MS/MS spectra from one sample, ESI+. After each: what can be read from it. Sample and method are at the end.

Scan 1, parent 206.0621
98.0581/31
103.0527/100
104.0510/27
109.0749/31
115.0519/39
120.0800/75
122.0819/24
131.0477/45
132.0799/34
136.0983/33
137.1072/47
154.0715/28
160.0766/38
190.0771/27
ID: Formula: undetermined. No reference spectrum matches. RT = 4.1 min

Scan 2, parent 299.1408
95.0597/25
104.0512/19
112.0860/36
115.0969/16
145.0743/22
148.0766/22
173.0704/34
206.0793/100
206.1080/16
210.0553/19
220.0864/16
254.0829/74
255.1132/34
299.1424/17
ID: Precursor loses C2H7N to 254.0829. Candidate ion formulas, none certain: C14H23N2O3S+, score 0.21. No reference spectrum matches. RT = 4.1 min

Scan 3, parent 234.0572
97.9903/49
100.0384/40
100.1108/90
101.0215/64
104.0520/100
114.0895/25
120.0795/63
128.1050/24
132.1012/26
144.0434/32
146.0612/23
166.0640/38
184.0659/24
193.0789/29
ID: Formula: undetermined. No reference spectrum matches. RT = 4.1 min

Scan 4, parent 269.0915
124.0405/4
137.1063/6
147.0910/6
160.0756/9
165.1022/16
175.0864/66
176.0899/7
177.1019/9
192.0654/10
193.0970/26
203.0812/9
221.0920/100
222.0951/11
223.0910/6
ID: Candidate ion formulas, none certain: C15H13N2O3+, score 0.26; C12H17N2O3S+, score 0.15. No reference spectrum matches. RT = 4.2 min

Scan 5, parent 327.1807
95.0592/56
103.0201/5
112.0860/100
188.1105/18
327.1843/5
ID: Best ion formula, uncertain: C18H23N4O2+. Confidence 0.59. RT = 4.3 min.
Peak formulas, by exact mass: 112.0860 C5H10N3+; 95.0592 C5H7N2+
Possible structures for C18H22N4O2 [M+H]+ (probability): COCCn1cc(CC(=O)NCCc2c[nH]cn2)c2ccccc21, p=37%; CC(C)n1ccc2c(OCC(=O)NCCc3c[nH]cn3)cccc21, p=5%; not listed, p=58%

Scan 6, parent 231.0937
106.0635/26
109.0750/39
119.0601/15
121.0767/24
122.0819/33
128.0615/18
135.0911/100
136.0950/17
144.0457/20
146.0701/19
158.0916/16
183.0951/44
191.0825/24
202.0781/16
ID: Candidate ion formulas, none certain: C13H15N2S+, score 0.59. If right, neutral C13H14N2S, [M+H]+. If C13H15N2S+: peaks explained: 135.0911 C8H11N2+, 121.0767 C7H9N2+, 119.0601 C7H7N2+, 109.0750 C6H9N2+, 106.0635 C7H8N+. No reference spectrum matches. RT = 4.3 min

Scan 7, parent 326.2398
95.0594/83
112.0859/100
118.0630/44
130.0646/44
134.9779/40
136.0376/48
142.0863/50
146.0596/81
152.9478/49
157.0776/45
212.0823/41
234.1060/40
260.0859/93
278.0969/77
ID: Formula: undetermined. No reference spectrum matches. RT = 4.4 min

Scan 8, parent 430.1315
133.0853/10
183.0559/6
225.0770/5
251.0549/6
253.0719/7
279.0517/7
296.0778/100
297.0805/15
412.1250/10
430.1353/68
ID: [M+H]+ of C19H19N5O7, probably O=c1[nH]c(=O)c2nc(-c3c[nH]c4ccccc34)c(=O)n(CC(O)C(O)C(O)CO)c2[nH]1. Confidence 0.73. RT = 4.5 min.
Peak formulas, by exact mass: 430.1353 precursor; 412.1250 C19H18N5O6+ loss of H2O; 183.0559 C11H7N2O+; 133.0853 C6H13O3+
Possible structures for C19H19N5O7 [M+H]+ (probability): O=c1[nH]c(=O)c2nc(-c3c[nH]c4ccccc34)c(=O)n(CC(O)C(O)C(O)CO)c2[nH]1, p=73%; not listed, p=27%

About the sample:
Source: Photorhabdus or Xenorhabdus
MS platform: impact
Preparation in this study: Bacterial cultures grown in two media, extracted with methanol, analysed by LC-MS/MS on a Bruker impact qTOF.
Method: Bruker impact qTOF LC-MS/MS
Material: bacterial culture extract
Extract: methanol
Data set: PhotoXeno Thai screen
Repository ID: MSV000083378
